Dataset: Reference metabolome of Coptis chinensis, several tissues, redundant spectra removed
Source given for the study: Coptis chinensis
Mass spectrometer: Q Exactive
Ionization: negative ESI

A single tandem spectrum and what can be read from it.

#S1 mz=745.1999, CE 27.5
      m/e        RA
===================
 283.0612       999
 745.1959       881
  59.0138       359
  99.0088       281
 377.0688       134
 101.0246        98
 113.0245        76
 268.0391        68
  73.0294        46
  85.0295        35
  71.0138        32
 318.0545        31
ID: Tentative composition C35H37O18-.
Peak assignments: 59.0138 = C2H3O2- | 73.0294 = C3H5O2- | 99.0088 = C4H3O3- | 101.0246 = C4H5O3- | 113.0245 = C5H5O3- | 283.0612 = C16H11O5- | 745.1959 = precursor
